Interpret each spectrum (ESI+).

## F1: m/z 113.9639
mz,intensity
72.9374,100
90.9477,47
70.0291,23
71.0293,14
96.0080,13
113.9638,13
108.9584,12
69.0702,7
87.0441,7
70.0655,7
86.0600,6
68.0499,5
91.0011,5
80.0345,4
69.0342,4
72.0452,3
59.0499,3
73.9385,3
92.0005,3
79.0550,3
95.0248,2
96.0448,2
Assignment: Probably not a sample metabolite as such: iron adduct ion, FeC2H4NO+. tR 224 s.

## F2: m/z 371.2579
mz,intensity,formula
355.2628,100,
371.2579,86,C24H35O3+ precursor
353.2473,72,C24H33O2+ loss of H2O
95.0855,52,C7H11+
335.2363,42,C24H31O+ loss of 2 H2O
229.1585,33,C16H21O+ loss of C8H14O2
211.1482,32,C16H19+ loss of C8H16O3
133.1013,31,C10H13+
159.1168,31,C12H15+
261.1847,27,C17H25O2+ loss of C7H10O
107.0855,27,C8H11+
354.2503,27,
213.1639,27,C16H21+ loss of C8H14O3
147.1169,25,C11H15+
119.0856,24,C9H11+
81.0700,23,C6H9+
123.0805,23,C8H11O+
145.1012,22,C11H13+
225.1637,21,C17H21+ loss of C7H14O3
243.1740,20,C17H23O+ loss of C7H12O2
105.0699,19,C8H9+
121.1012,18,C9H13+
157.1012,18,C12H13+
161.1324,18,C12H17+
199.1485,17,C15H19+ loss of C9H16O3
93.0699,16,C7H9+
109.1012,15,C8H13+
135.1169,15,C10H15+
231.1743,15,C16H23O+ loss of C8H12O2
197.1326,14,C15H17+ loss of C9H18O3
101.0597,14,C5H9O2+
173.1326,14,C13H17+ loss of C11H18O3
171.1167,14,C13H15+
336.2401,14,
185.1327,13,C14H17+ loss of C10H18O3
247.1690,12,C16H23O2+ loss of C8H12O
Assignment: Ion formula C24H35O3+; adduct and structure open. tR 216 s.

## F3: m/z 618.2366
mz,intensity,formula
148.0040,100,
520.2709,28,C26H43NNaO6S+ loss of H2O4S
395.2556,27,
484.2490,17,
502.2599,16,
521.2733,9,
131.0704,7,C6H11O3+
396.2598,6,
238.0741,6,C8H16NO5S+
485.2523,5,
503.2623,5,
359.2345,4,
538.2806,4,C26H45NNaO7S+ loss of SO3
184.0278,3,
337.2513,3,
377.2447,3,
413.2652,3,
522.2708,2,
149.9993,2,
149.0079,2,
Assignment: [M+Na]+ of C26H45NO10S2; a weak lead is 3-Sulfocholyltaurine, CC(CCC(=O)NCCS(=O)(=O)O)C1CCC2C3C(O)CC4CC(OS(=O)(=O)O)CCC4(C)C3CC(O)C12C or something close to it. tR 210 s.
Structure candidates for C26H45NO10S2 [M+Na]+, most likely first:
3-Sulfocholyltaurine, CC(CCC(=O)NCCS(=O)(=O)O)C1CCC2C3C(O)CC4CC(OS(=O)(=O)O)CCC4(C)C3CC(O)C12C 0.14
CC(CCC(=O)NCCS(=O)(=O)O)C1CCC2C3C(OS(=O)(=O)O)CC4CC(O)CCC4(C)C3CC(O)C12C 0.09
CC(CCC(=O)NCCS(=O)(=O)O)C1CCC2C3C(OS(=O)(=O)O)C(O)C4CC(O)CCC4(C)C3CCC12C 0.07
something else 0.70

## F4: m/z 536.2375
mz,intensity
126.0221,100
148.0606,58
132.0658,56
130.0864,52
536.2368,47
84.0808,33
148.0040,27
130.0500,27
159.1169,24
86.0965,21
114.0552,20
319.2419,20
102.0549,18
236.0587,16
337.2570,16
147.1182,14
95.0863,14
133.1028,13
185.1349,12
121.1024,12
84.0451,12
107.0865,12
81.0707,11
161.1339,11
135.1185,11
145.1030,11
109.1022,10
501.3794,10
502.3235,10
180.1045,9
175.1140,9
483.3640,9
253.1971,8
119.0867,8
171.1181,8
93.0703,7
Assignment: Fragments with one fitting formula: 159.1169 C12H15+, 132.0658 C5H10NO3+, 130.0500 C5H8NO3+, 114.0552 C5H8NO2+, 109.1022 C8H13+, 107.0865 C8H11+, 102.0549 C4H8NO2+, 95.0863 C7H11+, 93.0703 C7H9+, 86.0965 C5H12N+, 84.0808 C5H10N+, 84.0451 C4H6NO+, 81.0707 C6H9+. No formula scored well. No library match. tR 213 s.

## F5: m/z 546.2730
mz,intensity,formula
371.2581,100,C24H35O3+ loss of C2H9NO6S
299.1745,63,C15H25NO5+•
353.2474,39,C24H33O2+ loss of C2H11NO7S
372.2617,28,
415.3211,18,
397.3102,18,
60.0448,14,
354.2506,12,
335.2364,10,C24H31O+
300.1784,9,
159.1169,5,C12H15+
229.1585,5,C16H21O+
109.1015,4,C8H13+
379.2988,4,
95.0854,4,
145.1013,4,
336.2392,4,
81.0700,4,
355.2606,4,
422.2435,4,
373.2736,3,
423.2487,3,
121.1014,3,
389.2683,3,
211.1482,3,
133.1030,3,
371.1924,3,
243.1773,3,
101.0608,3,
157.1030,2,
107.0866,2,
180.1044,2,
135.1185,2,
199.1514,2,
161.1344,2,
271.2090,2,
Assignment: Best ion formula, uncertain: C26H44NO9S+. tR 223 s.

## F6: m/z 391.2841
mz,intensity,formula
355.2628,100,C24H35O2+ loss of 2 H2O
149.0233,58,C8H5O3+
356.2663,33,
337.2519,28,C24H33O+ loss of 3 H2O
373.2733,23,C24H37O3+ loss of H2O
309.2566,21,C23H33+ loss of CH6O4
159.1168,18,C12H15+
147.1169,17,C11H15+
135.1169,17,C10H15+
107.0855,16,C8H11+
81.0700,15,C6H9+
161.1324,14,C12H17+
95.0855,12,C7H11+
213.1638,11,C16H21+ loss of C8H18O4
145.1013,11,C11H13+
193.1227,11,C12H17O2+ loss of C12H22O2
319.2415,11,C24H31+ loss of H8O4
133.1013,11,C10H13+
121.1012,10,C9H13+
199.1484,9,C15H19+ loss of C9H20O4
105.0699,9,C8H9+
71.0857,9,C5H11+
338.2550,9,
119.0856,9,C9H11+
245.1532,8,C16H21O2+ loss of C8H18O2
374.2770,8,
109.1012,7,C8H13+
93.0698,7,C7H9+
215.1793,7,C16H23+ loss of C8H16O4
173.1324,6,C13H17+
149.1324,6,C11H17+
167.0338,6,C8H7O4+
391.2840,6,C24H39O4+ precursor
57.0703,6,C4H9+
185.1326,6,C14H17+
310.2600,6,
Assignment: [M+H]+ of C24H38O4; probably 12-Ketolithocholic acid, CC(CCC(=O)O)C1CCC2C3CCC4CC(O)CCC4(C)C3CC(=O)C12C or a near isomer. tR 228 s.
Structure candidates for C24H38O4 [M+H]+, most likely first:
12-Ketolithocholic acid, CC(CCC(=O)O)C1CCC2C3CCC4CC(O)CCC4(C)C3CC(=O)C12C 0.28
3beta-Hydroxy-11-oxo-5beta-cholan-24-oic Acid, CC(CCC(=O)O)C1CCC2C3CCC4CC(O)CCC4(C)C3C(=O)CC12C 0.12
3alpha,7beta-Dihydroxy-5beta-chol-22-en-24-oic Acid, CC(C=CC(=O)O)C1CCC2C3C(O)CC4CC(O)CCC4(C)C3CCC12C 0.06
7beta-Hydroxy-12-oxo-5beta-cholan-24-oic Acid, CC(CCC(=O)O)C1CCC2C3C(O)CC4CCCCC4(C)C3CC(=O)C12C 0.05
something else 0.49

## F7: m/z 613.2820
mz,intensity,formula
462.2673,100,C22H40NO9+ loss of C4H9NOS2
337.2520,62,
480.2780,61,
126.0221,55,C2H8NO3S+
463.2707,34,
319.2415,30,
209.1326,24,
227.1431,23,C16H19O+
481.2814,21,
498.2887,18,C23H48NO6S2+ loss of C3HNO4
338.2553,18,
208.0639,17,C7H14NO4S+
180.1020,13,C10H14NO2+
159.1168,13,C12H15+
199.1485,11,C15H19+
213.1640,10,C16H21+
320.2450,9,
464.2688,8,C22H42NO7S+ loss of C4H7NO3S
516.2995,7,C26H46NO7S+ loss of H3NO3S
227.1779,7,
499.2917,7,
211.1484,6,C16H19+
241.1587,6,C17H21O+
135.1168,6,C10H15+
225.1637,6,C17H21+
107.0856,5,C8H11+
185.1326,5,C14H17+
181.1054,5,
147.1169,5,C11H15+
210.1361,5,
145.1013,4,C11H13+
157.1010,4,C12H13+
482.2798,4,
161.1325,4,
133.1012,4,
228.1465,4,
Assignment: [M+NH4]+ of C26H45NO10S2; a weak lead is 3-Sulfocholyltaurine, CC(CCC(=O)NCCS(=O)(=O)O)C1CCC2C3C(O)CC4CC(OS(=O)(=O)O)CCC4(C)C3CC(O)C12C or something close to it. tR 218 s.
Structure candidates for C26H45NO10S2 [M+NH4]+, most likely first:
3-Sulfocholyltaurine, CC(CCC(=O)NCCS(=O)(=O)O)C1CCC2C3C(O)CC4CC(OS(=O)(=O)O)CCC4(C)C3CC(O)C12C 0.28
CC(CCC(=O)NCCS(=O)(=O)O)C1CCC2C3C(OS(=O)(=O)O)CC4CC(O)CCC4(C)C3CC(O)C12C 0.14
CC(CCC(=O)NCCS(=O)(=O)O)C1CCC2C3C(O)CC4CC(O)CCC4(C)C3CC(OS(=O)(=O)O)C12C (in silico) 0.03
something else 0.55

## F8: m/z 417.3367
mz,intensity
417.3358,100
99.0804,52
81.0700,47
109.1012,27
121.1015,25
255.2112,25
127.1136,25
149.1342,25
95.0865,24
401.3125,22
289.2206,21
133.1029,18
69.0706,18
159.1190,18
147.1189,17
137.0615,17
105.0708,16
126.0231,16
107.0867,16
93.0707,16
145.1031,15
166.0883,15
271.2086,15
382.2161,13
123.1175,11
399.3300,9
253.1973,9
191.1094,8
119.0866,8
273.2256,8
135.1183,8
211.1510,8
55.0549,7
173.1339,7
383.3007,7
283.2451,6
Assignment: Ion formula C27H45O3+; adduct and structure open. This scan alone may not settle the call. tR 221 s.

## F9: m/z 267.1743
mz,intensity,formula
211.1120,100,C15H15O+ loss of C4H8
267.1726,40,C19H23O+ precursor
222.0945,29,
212.1151,29,
95.0855,21,C7H11+ loss of C12H12O
209.1324,20,C16H17+ loss of C3H6O
81.0698,19,C6H9+ loss of C13H14O
249.1637,18,C19H21+ loss of H2O
187.1130,17,C13H15O+ loss of C6H8
169.1011,17,C13H13+ loss of C6H10O
109.1026,15,
83.0863,14,C6H11+ loss of C13H12O
119.0868,13,
197.0990,13,
173.0988,13,
225.1313,12,
107.0868,11,
207.1199,11,
147.0826,11,
180.0503,11,
145.1034,10,
133.1026,9,
181.1038,9,
143.0874,9,
250.0917,9,
210.1406,9,
193.1033,9,
69.0706,9,C5H9+ loss of C14H14O
199.1130,7,C14H15O+ loss of C5H8
123.1175,7,C9H15+ loss of C10H8O
121.1023,5,
159.1185,5,
131.0868,5,
251.1828,4,
105.0705,4,C8H9+ loss of C11H14O
91.0548,4,C7H7+ loss of C12H16O
Assignment: Likely formula C19H24O2 ([M+H-H2O]+, ion C19H23O+). This scan alone may not settle the call. tR 210 s.
Structure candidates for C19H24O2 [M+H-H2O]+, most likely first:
Methyltrienolone, CC1(O)CCC2C3CCC4=CC(=O)CCC4=C3C=CC21C 0.43
something else 0.57

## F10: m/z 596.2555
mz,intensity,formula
126.0221,100,C2H8NO3S+
462.2673,99,C22H40NO9+ loss of C4H6OS2
337.2520,83,C24H33O+
319.2415,45,C24H31+
209.1326,41,C16H17+
227.1431,37,C16H19O+
463.2707,36,
208.0639,25,C7H14NO4S+
338.2554,24,
159.1168,22,C12H15+
480.2784,22,
199.1483,21,C15H19+
213.1638,17,C16H21+
320.2449,13,
227.1781,12,C17H23+
211.1485,11,C16H19+
145.1013,10,C11H13+
107.0855,10,C8H11+
225.1637,10,C17H21+
185.1326,10,C14H17+
133.1013,10,C10H13+
241.1584,8,C17H21O+
481.2816,8,
135.1170,8,C10H15+
157.1012,8,C12H13+
147.1168,8,C11H15+
161.1325,8,C12H17+
210.1360,8,
464.2692,7,
229.1590,7,C16H21O+
171.1168,7,C13H15+
183.1171,7,C14H15+
223.1481,7,C17H19+
121.1012,7,C9H13+
119.0857,6,C9H11+
105.0699,6,C8H9+
Assignment: [M+H]+ of C26H45NO10S2; a weak lead is 3-Sulfocholyltaurine, CC(CCC(=O)NCCS(=O)(=O)O)C1CCC2C3C(O)CC4CC(OS(=O)(=O)O)CCC4(C)C3CC(O)C12C or something close to it. tR 219 s.
Structure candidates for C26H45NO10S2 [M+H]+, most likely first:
3-Sulfocholyltaurine, CC(CCC(=O)NCCS(=O)(=O)O)C1CCC2C3C(O)CC4CC(OS(=O)(=O)O)CCC4(C)C3CC(O)C12C 0.40
CC(CCC(=O)NCCS(=O)(=O)O)C1CCC2C3C(OS(=O)(=O)O)CC4CC(O)CCC4(C)C3CC(O)C12C 0.13
CC(CCC(=O)NCCS(=O)(=O)O)C1CCC2C3C(OS(=O)(=O)O)C(O)C4CC(O)CCC4(C)C3CCC12C 0.06
something else 0.41

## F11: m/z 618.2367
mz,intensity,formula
148.0040,100,
520.2711,30,C26H43NNaO6S+ loss of H2O4S
484.2497,15,
521.2743,11,
502.2590,10,
395.2558,9,
485.2510,6,
86.0974,5,C5H12N+
359.2357,4,
522.2817,4,
396.2661,3,
503.2735,3,
149.0092,3,
150.0015,3,
103.0400,3,
337.2581,3,
538.2894,3,
377.2511,3,
132.1032,2,
126.0232,2,
Assignment: [M+Na]+ of C26H45NO10S2; a weak lead is 3-Sulfocholyltaurine, CC(CCC(=O)NCCS(=O)(=O)O)C1CCC2C3C(O)CC4CC(OS(=O)(=O)O)CCC4(C)C3CC(O)C12C or something close to it. tR 221 s.
Structure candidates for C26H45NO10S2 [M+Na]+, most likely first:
3-Sulfocholyltaurine, CC(CCC(=O)NCCS(=O)(=O)O)C1CCC2C3C(O)CC4CC(OS(=O)(=O)O)CCC4(C)C3CC(O)C12C 0.14
CC(CCC(=O)NCCS(=O)(=O)O)C1CCC2C3C(OS(=O)(=O)O)CC4CC(O)CCC4(C)C3CC(O)C12C 0.09
CC(CCC(=O)NCCS(=O)(=O)O)C1CCC2C3C(OS(=O)(=O)O)C(O)C4CC(O)CCC4(C)C3CCC12C 0.07
something else 0.70

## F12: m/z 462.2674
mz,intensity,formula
126.0221,100,C2H8NO3S+
337.2519,64,C24H33O+ loss of C2H7NO3S
462.2675,54,C26H40NO4S+ precursor
319.2415,40,C24H31+ loss of C2H9NO4S
209.1326,37,C16H17+
227.1432,31,C16H19O+
208.0639,26,C7H14NO4S+
199.1483,23,C15H19+
159.1168,22,C12H15+
338.2552,19,
213.1638,17,C16H21+
227.1783,14,C17H23+
107.0856,13,C8H11+
145.1013,12,C11H13+
185.1327,12,C14H17+
81.0701,11,C6H9+
133.1014,10,C10H13+
211.1485,10,C16H19+
157.1009,10,C12H13+
95.0855,10,C7H11+
320.2448,10,
119.0857,9,C9H11+
225.1637,9,C17H21+
147.1169,9,C11H15+
105.0699,9,C8H9+
183.1169,9,C14H15+
109.1012,8,C8H13+
131.0858,8,C10H11+
161.1324,8,C12H17+
93.0698,8,C7H9+
241.1944,8,C18H25+
121.1015,7,C9H13+
135.1169,7,C10H15+
171.1165,7,C13H15+
201.1639,7,C15H21+
228.1465,7,
Assignment: Best ion formula, uncertain: C26H40NO4S+. tR 213 s.

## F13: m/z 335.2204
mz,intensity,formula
271.2048,100,C19H27O+ loss of CH2O2 + H2O
317.2168,68,
289.2151,58,C19H29O2+ loss of CH2O2
95.0855,56,C7H11+
253.1950,49,C19H25+ loss of CH6O4
259.2049,47,C18H27O+ loss of C2H4O3
209.1329,44,
109.1012,43,C8H13+
121.1012,43,C9H13+
243.2099,42,C18H27+ loss of C2H4O4
123.1168,41,C9H15+
227.1427,41,
147.1171,41,C11H15+ loss of C9H16O4
193.1225,40,C12H17O2+ loss of C8H14O2
212.0741,38,
159.1168,37,C12H15+ loss of C8H16O4
107.0855,36,C8H11+
81.0701,36,C6H9+
105.0699,35,C8H9+
133.1014,35,C10H13+
287.1994,35,C19H27O2+ loss of CH4O2
145.1012,33,C11H13+ loss of C9H18O4
241.1961,32,C18H25+ loss of C2H6O4
305.2100,30,C19H29O3+ loss of CH2O
149.0959,29,C10H13O+ loss of C10H18O3
135.1168,29,C10H15+
171.1192,28,
199.1487,28,C15H19+ loss of C5H12O4
299.2041,28,
93.0709,28,C7H9+
173.1352,28,
272.2131,26,C19H28O+•
187.1508,24,
211.1511,24,
119.0870,24,
197.1357,23,
Assignment: Likely formula C20H30O4 ([M+H]+, ion C20H31O4+). tR 215 s.
Structure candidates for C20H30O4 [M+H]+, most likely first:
CC1(C(=O)O)CCCC2(C)C3CCC4CC3(CCC12)CC4C(=O)O 0.09
C=CC1(C)CC(O)C2(CCC3C(C)(C(=O)O)CCCC3(C)C2=O)C1 0.04
something else 0.87

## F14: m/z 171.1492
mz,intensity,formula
171.1492,100,C9H19N2O+ precursor
89.0709,92,C3H9N2O+ loss of C6H10
72.0446,58,C3H6NO+ loss of C6H13N
150.0144,34,
148.9770,21,
83.0856,17,C6H11+ loss of C3H8N2O
122.0194,17,
55.0550,8,C4H7+ loss of C5H12N2O
130.9679,8,
125.9627,6,
126.0926,5,
109.1018,4,
132.0051,3,
90.0748,3,
155.0721,3,
111.0450,3,
107.9511,2,
112.0763,2,
73.0485,2,
Assignment: [M+H]+ of C9H18N2O; best candidate, uncertain: 3-Cyclohexyl-1,1-dimethylurea, CN(C)C(=O)NC1CCCCC1. tR 220 s.
Structure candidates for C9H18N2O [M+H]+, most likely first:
3-Cyclohexyl-1,1-dimethylurea, CN(C)C(=O)NC1CCCCC1 0.62
something else 0.38

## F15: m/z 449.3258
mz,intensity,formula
271.2047,100,C19H27O+ loss of C8H18O4
253.1949,92,
412.2855,83,
395.2932,83,C27H39O2+ loss of 3 H2O
81.0700,80,C6H9+
337.2517,79,C24H33O+ loss of C3H12O4
159.1172,75,C12H15+
413.3036,70,C27H41O3+ loss of 2 H2O
95.0855,66,C7H11+
107.0855,65,C8H11+
145.1012,65,C11H13+
76.0402,62,
147.1171,60,C11H15+
99.0805,58,C6H11O+
121.1015,58,C9H13+
213.1638,58,C16H21+
319.2415,57,C24H31+ loss of C3H14O5
287.2003,57,C19H27O2+ loss of C8H18O3
109.1013,56,C8H13+
199.1493,52,C15H19+
397.3123,50,
209.1334,50,C16H17+
338.2548,46,
320.2509,43,C24H32+•
255.2102,42,C19H27+ loss of C8H18O5
449.3302,41,C27H45O5+ precursor
171.1191,40,
161.1346,40,
131.0873,40,
125.0974,39,
396.3053,38,
415.3271,38,
197.1352,37,
185.1357,37,
119.0869,36,
157.1033,36,
Assignment: Best ion formula, uncertain: C27H45O5+. tR 209 s.

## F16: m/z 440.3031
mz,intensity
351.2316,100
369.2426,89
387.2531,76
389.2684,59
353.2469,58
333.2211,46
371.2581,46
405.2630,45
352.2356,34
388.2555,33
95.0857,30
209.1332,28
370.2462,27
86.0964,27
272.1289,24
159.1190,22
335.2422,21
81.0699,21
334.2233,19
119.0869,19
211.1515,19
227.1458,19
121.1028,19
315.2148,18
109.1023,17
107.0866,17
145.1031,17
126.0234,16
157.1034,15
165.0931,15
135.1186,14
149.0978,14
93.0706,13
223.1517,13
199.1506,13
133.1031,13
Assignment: Ion formula C24H42NO6+; adduct and structure open. tR 212 s.

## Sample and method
Sample origin: Mus musculus
Mass spectrometer: Q-Exactive
Preparation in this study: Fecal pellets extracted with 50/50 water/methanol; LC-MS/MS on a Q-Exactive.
Medium: high-fat diet
Dose: 8 weeks
Treatment: room air control
Setting: On counter
Extract: 50/50 water/methanol
Latitude and longitude as deposited: 32.84 N, 117.26 W
Genotype: LDLR knockout
Time: collection 9
Cage: 3
Material: feces
Title: Mouse Fecal Metabolites
MassIVE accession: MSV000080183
